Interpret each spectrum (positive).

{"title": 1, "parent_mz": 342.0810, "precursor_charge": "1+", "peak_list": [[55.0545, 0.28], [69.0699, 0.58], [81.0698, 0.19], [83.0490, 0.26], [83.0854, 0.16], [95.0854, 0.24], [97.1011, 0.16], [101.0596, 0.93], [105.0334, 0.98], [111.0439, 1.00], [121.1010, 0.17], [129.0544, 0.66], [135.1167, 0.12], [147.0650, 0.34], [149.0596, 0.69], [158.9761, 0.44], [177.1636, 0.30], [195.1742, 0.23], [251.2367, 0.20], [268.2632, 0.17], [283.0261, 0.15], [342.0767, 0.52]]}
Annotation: Ranked ion formulas (unconfirmed): C14H16NO9+, score 0.34. By mass alone: 147.0650 C6H11O4+, 135.1167 C10H15+, 129.0544 C6H9O3+, 121.1010 C9H13+, 111.0439 C6H7O2+, 101.0596 C5H9O2+, 97.1011 C7H13+, 95.0854 C7H11+, 83.0854 C6H11+, 83.0490 C5H7O+, 81.0698 C6H9+, 69.0699 C5H9+, 55.0545 C4H7+. RT = 6.0 min

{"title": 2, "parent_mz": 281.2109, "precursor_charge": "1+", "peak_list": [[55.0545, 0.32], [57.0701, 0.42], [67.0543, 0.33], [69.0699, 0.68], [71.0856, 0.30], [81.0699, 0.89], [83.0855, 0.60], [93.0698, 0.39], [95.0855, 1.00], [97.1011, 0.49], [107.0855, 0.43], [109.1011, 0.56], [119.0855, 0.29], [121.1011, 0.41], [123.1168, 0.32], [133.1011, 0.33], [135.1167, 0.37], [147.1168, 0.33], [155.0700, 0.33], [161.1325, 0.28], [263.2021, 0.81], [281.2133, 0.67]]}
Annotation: By mass alone: 161.1325 C12H17+, 155.0700 C8H11O3+, 147.1168 C11H15+, 135.1167 C10H15+, 133.1011 C10H13+, 123.1168 C9H15+, 121.1011 C9H13+, 119.0855 C9H11+, 109.1011 C8H13+, 107.0855 C8H11+, 97.1011 C7H13+, 95.0855 C7H11+, 93.0698 C7H9+, 83.0855 C6H11+, 81.0699 C6H9+, 71.0856 C5H11+, 69.0699 C5H9+, 67.0543 C5H7+, 57.0701 C4H9+, 55.0545 C4H7+. RT = 6.2 min

{"title": 3, "parent_mz": 247.2054, "precursor_charge": "1+", "peak_list": [[69.0699, 0.08, "C5H9+ (C12H18O lost)"], [81.0698, 0.20, "C6H9+ (C11H18O lost)"], [83.0854, 0.07, "C6H11+ (C11H16O lost)"], [93.0698, 0.09, "C7H9+ (C10H18O lost)"], [95.0854, 0.19, "C7H11+ (C10H16O lost)"], [105.0698, 0.08, "C8H9+ (C9H18O lost)"], [107.0854, 0.13, "C8H11+ (C9H16O lost)"], [109.1011, 0.20, "C8H13+ (C9H14O lost)"], [119.0854, 0.10, "C9H11+ (C8H16O lost)"], [121.1010, 0.15, "C9H13+ (C8H14O lost)"], [124.0868, 0.58], [131.0853, 0.06, "C10H11+ (C7H16O lost)"], [133.1011, 0.12, "C10H13+ (C7H14O lost)"], [135.1167, 0.15, "C10H15+ (C7H12O lost)"], [145.1010, 0.11, "C11H13+ (C6H14O lost)"], [147.1166, 0.12, "C11H15+ (C6H12O lost)"], [159.1166, 0.13, "C12H15+ (C5H12O lost)"], [161.1322, 0.12, "C12H17+ (C5H10O lost)"], [173.1323, 0.17, "C13H17+ (C4H10O lost)"], [187.1480, 0.11, "C14H19+ (C3H8O lost)"], [229.1948, 0.51, "C17H25+ (H2O lost)"], [247.2053, 1.00, "C17H27O+ precursor"]]}
Annotation: Ion formula C17H27O+; adduct and structure open. Estimated probability 1.00. RT = 6.4 min

{"title": 4, "parent_mz": 273.2208, "precursor_charge": "1+", "peak_list": [[57.0701, 0.16, "C4H9+"], [69.0699, 0.14, "C5H9+"], [71.0855, 0.10, "C5H11+"], [81.0698, 0.20, "C6H9+ (C13H20O lost)"], [83.0854, 0.15, "C6H11+ (C13H18O lost)"], [85.0647, 0.11, "C5H9O+ (C14H20 lost)"], [90.0549, 1.00], [93.0698, 0.11, "C7H9+ (C12H20O lost)"], [95.0854, 0.26, "C7H11+ (C12H18O lost)"], [107.0854, 0.11, "C8H11+ (C11H18O lost)"], [109.1011, 0.21, "C8H13+ (C11H16O lost)"], [119.0854, 0.11, "C9H11+ (C10H18O lost)"], [121.1010, 0.10, "C9H13+ (C10H16O lost)"], [133.1011, 0.12, "C10H13+ (C9H16O lost)"], [135.1167, 0.11, "C10H15+ (C9H14O lost)"], [147.1167, 0.14, "C11H15+ (C8H14O lost)"], [159.1167, 0.25, "C12H15+ (C7H14O lost)"], [189.1636, 0.29, "C14H21+ (C5H8O lost)"], [215.1793, 0.32, "C16H23+ (C3H6O lost)"], [226.2162, 0.31], [255.2103, 0.23, "C19H27+ (H2O lost)"], [273.2210, 0.88, "C19H29O+ precursor"]]}
Annotation: Ion formula C19H29O+; adduct and structure open. Estimated probability 1.00. RT = 6.5 min

{"title": 5, "parent_mz": 289.2159, "precursor_charge": "1+", "peak_list": [[69.0335, 0.45, "C4H5O+"], [71.0491, 0.25, "C4H7O+"], [81.0699, 0.93, "C6H9+"], [93.0698, 0.62, "C7H9+ (C12H20O2 lost)"], [95.0855, 0.63, "C7H11+ (C12H18O2 lost)"], [97.0647, 0.35, "C6H9O+ (C13H20O lost)"], [105.0698, 0.46, "C8H9+ (C11H20O2 lost)"], [107.0854, 0.72, "C8H11+ (C11H18O2 lost)"], [109.0648, 0.25, "C7H9O+ (C12H20O lost)"], [109.1011, 0.46, "C8H13+ (C11H16O2 lost)"], [119.0854, 0.39, "C9H11+ (C10H18O2 lost)"], [121.1011, 0.58, "C9H13+ (C10H16O2 lost)"], [133.1011, 0.50, "C10H13+ (C9H16O2 lost)"], [135.1167, 0.23, "C10H15+ (C9H14O2 lost)"], [145.1010, 0.55, "C11H13+ (C8H16O2 lost)"], [147.1167, 1.00, "C11H15+ (C8H14O2 lost)"], [151.1117, 0.50, "C10H15O+ (C9H14O lost)"], [159.1167, 0.30, "C12H15+ (C7H14O2 lost)"], [173.1325, 0.26, "C13H17+ (C6H12O2 lost)"], [187.1480, 0.44, "C14H19+ (C5H10O2 lost)"], [213.1636, 0.43, "C16H21+ (C3H8O2 lost)"], [289.2156, 0.51, "C19H29O2+ precursor"]]}
Annotation: C19H29O2+; most likely C19H28O2 as [M+H]+. No structure assigned. Estimated probability 0.72. RT = 6.9 min

{"title": 6, "parent_mz": 450.3788, "precursor_charge": "1+", "peak_list": [[55.0545, 0.11, "C4H7+"], [57.0702, 0.03], [71.0856, 0.04], [73.0648, 1.00, "C4H9O+"], [89.0596, 0.07], [133.0859, 0.04], [145.1222, 0.18, "C8H17O2+"]]}
Annotation: Ion formula probably C24H52NO6+. This ion alone may not settle the call. Estimated probability 0.77. RT = 7.0 min

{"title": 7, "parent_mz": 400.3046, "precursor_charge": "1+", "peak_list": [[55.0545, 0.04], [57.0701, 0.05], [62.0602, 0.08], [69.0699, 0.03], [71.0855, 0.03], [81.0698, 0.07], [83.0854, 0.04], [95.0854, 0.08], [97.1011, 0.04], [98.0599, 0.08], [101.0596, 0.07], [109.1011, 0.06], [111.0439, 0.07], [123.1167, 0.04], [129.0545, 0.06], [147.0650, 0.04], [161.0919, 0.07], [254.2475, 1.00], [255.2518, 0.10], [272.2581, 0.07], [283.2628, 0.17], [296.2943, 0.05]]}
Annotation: Ranked ion formulas (unconfirmed): C22H42NO5+, score 0.69. Under C22H42NO5+: main product ions: 296.2943 C19H38NO+, 283.2628 C18H35O2+, 272.2581 C16H34NO2+, 254.2475 C16H32NO+, 129.0545 C6H9O3+, 111.0439 C6H7O2+, 109.1011 C8H13+, 101.0596 C5H9O2+, 98.0599 C5H8NO+, 95.0854 C7H11+, 83.0854 C6H11+, 81.0698 C6H9+, 62.0602 C2H8NO+, 57.0701 C4H9+. Neutral losses: C6H10O4 to 254.2475. RT = 7.0 min

{"title": 8, "parent_mz": 386.2891, "precursor_charge": "1+", "peak_list": [[55.0545, 0.03], [57.0701, 0.10, "C4H9+"], [67.0543, 0.05, "C5H7+"], [69.0699, 0.05, "C5H9+"], [71.0855, 0.10, "C5H11+"], [81.0698, 0.09, "C6H9+"], [83.0854, 0.08, "C6H11+"], [84.0443, 0.35, "C4H6NO+"], [85.1011, 0.06, "C6H13+"], [95.0854, 0.14, "C7H11+"], [97.1010, 0.06, "C7H13+"], [101.0596, 0.04, "C5H9O2+"], [102.0549, 0.29, "C4H8NO2+"], [106.0498, 0.09, "C3H8NO3+"], [109.1011, 0.08, "C8H13+"], [111.0439, 0.04, "C6H7O2+"], [123.1166, 0.04], [129.0545, 0.04, "C6H9O3+"], [129.1019, 0.04], [130.0497, 0.89, "C5H8NO3+"], [148.0602, 1.00, "C5H10NO4+"], [282.2786, 0.05, "C18H36NO+ (C3H4O4 lost)"]]}
Annotation: Likely N-Palmitoyl glutamic acid, CCCCCCCCCCCCCCCC(=O)NC(CCC(=O)O)C(=O)O or a close isomer (C21H39NO5, [M+H]+). Estimated probability 0.88. RT = 7.1 min.
Candidates for C21H39NO5 [M+H]+, with the chance of each: N-Palmitoyl glutamic acid, CCCCCCCCCCCCCCCC(=O)NC(CCC(=O)O)C(=O)O 0.88 | not listed 0.12

{"title": 9, "parent_mz": 372.2741, "precursor_charge": "1+", "peak_list": [[57.0701, 0.15, "C4H9+"], [67.0543, 0.06, "C5H7+"], [69.0699, 0.06, "C5H9+"], [71.0855, 0.11, "C5H11+"], [74.0236, 0.08, "C2H4NO2+"], [81.0698, 0.11, "C6H9+"], [83.0854, 0.07, "C6H11+"], [85.1011, 0.09, "C6H13+"], [88.0392, 0.28, "C3H6NO2+"], [95.0854, 0.15, "C7H11+"], [97.1012, 0.06, "C7H13+"], [109.1011, 0.10, "C8H13+"], [115.0865, 0.05], [116.0342, 0.14, "C4H6NO3+"], [134.0447, 0.83, "C4H8NO4+"], [149.0232, 1.00, "C8H5O3+"], [150.0266, 0.63], [151.0280, 0.10], [241.0686, 0.07], [268.2633, 0.09, "C17H34NO+ (C3H4O4 lost)"], [269.1000, 0.11], [283.2624, 0.07, "C18H35O2+ (C2H3NO3 lost)"]]}
Annotation: Tentatively 2-(hexadecanoylamino)butanedioic acid, CCCCCCCCCCCCCCCC(=O)NC(CC(=O)O)C(=O)O or a related isomer (C20H37NO5, [M+H]+). Likely class: Carboxylic acids and derivatives. Estimated probability 0.52. RT = 7.1 min.
Candidates for C20H37NO5 [M+H]+, with the chance of each: 2-(hexadecanoylamino)butanedioic acid, CCCCCCCCCCCCCCCC(=O)NC(CC(=O)O)C(=O)O 0.52 | not listed 0.48

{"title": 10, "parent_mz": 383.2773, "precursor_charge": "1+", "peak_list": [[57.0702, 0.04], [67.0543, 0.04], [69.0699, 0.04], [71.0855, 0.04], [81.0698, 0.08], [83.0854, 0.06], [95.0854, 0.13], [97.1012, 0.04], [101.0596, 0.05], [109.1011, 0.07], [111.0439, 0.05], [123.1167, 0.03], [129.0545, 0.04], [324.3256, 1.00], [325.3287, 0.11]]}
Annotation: By mass alone: 109.1011 C8H13+, 95.0854 C7H11+, 83.0854 C6H11+, 81.0698 C6H9+. RT = 7.3 min

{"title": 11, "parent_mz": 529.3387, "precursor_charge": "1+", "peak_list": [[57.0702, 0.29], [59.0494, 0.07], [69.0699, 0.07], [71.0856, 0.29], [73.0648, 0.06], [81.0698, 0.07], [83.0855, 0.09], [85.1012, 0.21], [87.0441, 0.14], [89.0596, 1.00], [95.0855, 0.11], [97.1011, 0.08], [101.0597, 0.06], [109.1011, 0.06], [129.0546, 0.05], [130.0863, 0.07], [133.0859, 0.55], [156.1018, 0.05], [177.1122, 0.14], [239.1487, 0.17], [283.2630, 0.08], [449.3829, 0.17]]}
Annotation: Neutral losses: SO3 to 449.3829. By mass alone: 133.0859 C6H13O3+, 130.0863 C6H12NO2+, 109.1011 C8H13+, 101.0597 C5H9O2+, 97.1011 C7H13+, 95.0855 C7H11+, 89.0596 C4H9O2+, 87.0441 C4H7O2+, 85.1012 C6H13+, 83.0855 C6H11+, 81.0698 C6H9+, 73.0648 C4H9O+, 71.0856 C5H11+, 69.0699 C5H9+, 59.0494 C3H7O+, 57.0702 C4H9+. RT = 8.1 min

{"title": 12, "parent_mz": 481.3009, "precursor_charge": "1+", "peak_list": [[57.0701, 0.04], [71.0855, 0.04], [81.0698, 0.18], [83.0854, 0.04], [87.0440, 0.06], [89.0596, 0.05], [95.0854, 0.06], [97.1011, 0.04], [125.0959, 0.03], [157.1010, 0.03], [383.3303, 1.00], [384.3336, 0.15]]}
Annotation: By mass alone: 95.0854 C7H11+, 87.0440 C4H7O2+, 81.0698 C6H9+. RT = 8.2 min

{"title": 13, "parent_mz": 325.2731, "precursor_charge": "1+", "peak_list": [[57.0701, 0.50, "C4H9+"], [67.0543, 0.22, "C5H7+"], [69.0699, 0.15, "C5H9+"], [71.0855, 0.60, "C5H11+"], [81.0698, 0.48, "C6H9+"], [83.0854, 0.13, "C6H11+"], [93.0698, 0.11, "C7H9+"], [95.0854, 0.34, "C7H11+"], [97.1011, 0.08, "C7H13+"], [107.0855, 0.08, "C8H11+"], [109.1011, 0.19, "C8H13+"], [121.1011, 0.31, "C9H13+"], [123.1167, 0.20, "C9H15+"], [135.1167, 0.11, "C10H15+ (C10H22O3 lost)"], [139.1117, 0.15, "C9H15O+ (C11H22O2 lost)"], [141.1272, 0.95, "C9H17O+ (C11H20O2 lost)"], [169.1585, 0.23, "C11H21O+ (C9H16O2 lost)"], [183.1378, 1.00, "C11H19O2+ (C9H18O lost)"], [251.2368, 0.25, "C17H31O+ (C3H6O2 lost)"], [261.2208, 0.11, "C18H29O+ (C2H8O2 lost)"], [279.2315, 0.57, "C18H31O2+ (C2H6O lost)"], [284.2945, 0.41]]}
Annotation: C20H37O3+; most likely C20H36O3 as [M+H]+. No structure assigned. Estimated probability 0.85. RT = 8.3 min

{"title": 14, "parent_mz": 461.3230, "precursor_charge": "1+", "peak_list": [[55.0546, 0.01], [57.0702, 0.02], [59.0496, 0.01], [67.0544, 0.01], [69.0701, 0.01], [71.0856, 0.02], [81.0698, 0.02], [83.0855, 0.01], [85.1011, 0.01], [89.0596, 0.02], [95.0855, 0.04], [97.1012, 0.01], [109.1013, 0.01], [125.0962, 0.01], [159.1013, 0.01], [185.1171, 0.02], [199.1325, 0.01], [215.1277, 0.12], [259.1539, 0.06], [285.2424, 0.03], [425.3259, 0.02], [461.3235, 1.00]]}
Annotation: Ranked ion formulas (unconfirmed): C26H46NaO5+, score 0.11. By mass alone: 159.1013 C8H15O3+, 125.0962 C8H13O+, 109.1013 C8H13+, 97.1012 C7H13+, 95.0855 C7H11+, 89.0596 C4H9O2+, 85.1011 C6H13+, 83.0855 C6H11+, 81.0698 C6H9+, 71.0856 C5H11+, 69.0701 C5H9+, 67.0544 C5H7+, 59.0496 C3H7O+, 57.0702 C4H9+, 55.0546 C4H7+. RT = 8.4 min

{"title": 15, "parent_mz": 310.3099, "precursor_charge": "1+", "peak_list": [[57.0701, 0.30, "C4H9+"], [69.0699, 0.38, "C5H9+"], [71.0855, 0.21, "C5H11+"], [81.0698, 0.26, "C6H9+"], [83.0854, 0.47, "C6H11+"], [85.1011, 0.12, "C6H13+"], [95.0854, 0.30, "C7H11+"], [97.0647, 0.13, "C6H9O+"], [97.1011, 0.42, "C7H13+"], [100.0756, 0.13, "C5H10NO+"], [109.1011, 0.21, "C8H13+"], [111.0804, 0.12, "C7H11O+ (C13H29N lost)"], [111.1167, 0.19, "C8H15+ (C12H25NO lost)"], [114.0912, 0.15, "C6H12NO+ (C14H28 lost)"], [121.1011, 0.19, "C9H13+ (C11H27NO lost)"], [135.0439, 0.48], [135.1167, 0.19, "C10H15+ (C10H25NO lost)"], [149.1323, 0.16, "C11H17+ (C9H23NO lost)"], [161.0959, 0.76], [275.2729, 0.25, "C20H35+ (H2O + NH3 lost)"], [293.2834, 0.27, "C20H37O+ (NH3 lost)"], [310.3100, 1.00, "C20H40NO+ precursor"]]}
Annotation: Ion formula C20H40NO+; adduct and structure open. Estimated probability 0.96. RT = 8.6 min

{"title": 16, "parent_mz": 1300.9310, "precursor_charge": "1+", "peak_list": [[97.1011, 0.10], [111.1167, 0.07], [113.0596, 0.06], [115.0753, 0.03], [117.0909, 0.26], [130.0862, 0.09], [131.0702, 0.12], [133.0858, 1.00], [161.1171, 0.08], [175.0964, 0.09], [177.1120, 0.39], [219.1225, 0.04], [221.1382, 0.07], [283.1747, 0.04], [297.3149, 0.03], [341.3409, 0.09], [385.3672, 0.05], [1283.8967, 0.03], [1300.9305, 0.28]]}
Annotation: By mass alone: 161.1171 C8H17O3+, 133.0858 C6H13O3+, 131.0702 C6H11O3+, 130.0862 C6H12NO2+, 117.0909 C6H13O2+, 113.0596 C6H9O2+, 111.1167 C8H15+, 97.1011 C7H13+. RT = 9.0 min

{"title": 17, "parent_mz": 401.3405, "precursor_charge": "1+", "peak_list": [[57.0701, 0.05, "C4H9+"], [69.0700, 0.05, "C5H9+"], [71.0856, 0.04, "C5H11+"], [81.0699, 0.13, "C6H9+"], [83.0854, 0.05, "C6H11+"], [95.0855, 0.14, "C7H11+"], [97.1012, 0.04, "C7H13+"], [107.0855, 0.06, "C8H11+"], [109.1012, 0.07, "C8H13+"], [121.1012, 0.04, "C9H13+"], [123.1168, 0.03, "C9H15+"], [133.1012, 0.04, "C10H13+"], [135.1167, 0.05, "C10H15+"], [145.1009, 0.04, "C11H13+"], [147.1168, 0.05, "C11H15+"], [157.1010, 0.04, "C12H13+"], [159.1167, 0.06, "C12H15+"], [175.1115, 0.07, "C12H15O+"], [311.2945, 0.05, "C20H39O2+ (C7H6 lost)"], [365.3194, 0.08, "C27H41+ (2 H2O lost)"], [383.3304, 0.15, "C27H43O+ (H2O lost)"], [401.3407, 1.00, "C27H45O2+ precursor"]]}
Annotation: Likely 7-Oxocholesterol, CC(C)CCCC(C)C1CCC2C3C(=O)C=C4CC(O)CCC4(C)C3CCC12C or a close isomer (C27H44O2, [M+H]+). Estimated probability 0.77. RT = 9.1 min.
Candidates for C27H44O2 [M+H]+, with the chance of each: 7-Oxocholesterol, CC(C)CCCC(C)C1CCC2C3C(=O)C=C4CC(O)CCC4(C)C3CCC12C 0.17 | CC(C)CCCC(C)C1CCC2C3C(=O)C4OC45CCCCC5(C)C3CCC12C 0.06 | CC(C)CCCC(C)C1CCC2C3C(C=O)=C4CC(O)CCC4(C)C3CCC12C 0.04 | CC(C)CCCC(C)C1CCC2C3C(=O)C=C4CCCC(O)C4(C)C3CCC12C 0.04 | CC(C)CCCC(C)C1CCC2C3=C(CCC21C)C1(C)CCC(O)CC1C(=O)C3 (in silico) 0.03 | not listed 0.66

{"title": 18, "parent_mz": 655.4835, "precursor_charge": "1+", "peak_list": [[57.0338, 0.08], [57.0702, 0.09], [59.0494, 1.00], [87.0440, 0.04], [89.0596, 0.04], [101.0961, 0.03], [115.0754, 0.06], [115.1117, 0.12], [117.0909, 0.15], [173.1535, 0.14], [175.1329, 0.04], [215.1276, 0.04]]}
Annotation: Ranked ion formulas (unconfirmed): C41H68O4P+, score 0.15. By mass alone: 173.1535 C10H21O2+, 117.0909 C6H13O2+, 115.1117 C7H15O+, 115.0754 C6H11O2+, 59.0494 C3H7O+, 57.0702 C4H9+, 57.0338 C3H5O+. RT = 9.7 min

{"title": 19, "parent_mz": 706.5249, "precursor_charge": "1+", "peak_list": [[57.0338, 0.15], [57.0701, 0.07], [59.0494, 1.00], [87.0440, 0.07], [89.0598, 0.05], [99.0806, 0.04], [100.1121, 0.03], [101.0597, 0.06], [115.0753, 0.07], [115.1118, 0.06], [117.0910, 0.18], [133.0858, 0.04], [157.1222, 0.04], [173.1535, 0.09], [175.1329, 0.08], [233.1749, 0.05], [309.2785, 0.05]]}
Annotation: Ranked ion formulas (unconfirmed): C41H72NO8+, score 0.86. Top candidate: [M+H]+ of C41H71NO8. Under C41H72NO8+: fragments: 309.2785 C20H37O2+, 233.1749 C12H25O4+, 175.1329 C9H19O3+, 173.1535 C10H21O2+, 157.1222 C9H17O2+, 117.0910 C6H13O2+, 115.1118 C7H15O+, 115.0753 C6H11O2+, 101.0597 C5H9O2+, 99.0806 C6H11O+, 87.0440 C4H7O2+, 59.0494 C3H7O+, 57.0701 C4H9+, 57.0338 C3H5O+. RT = 10.1 min

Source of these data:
Source given for the study: built environment
Acquired on: Q Exactive
Method: C18 positive ESI Q Exactive Plus
Surface location: stair_handrail
Material: metal surface swab
Extract: 50% ethanol
Setting: office building
Data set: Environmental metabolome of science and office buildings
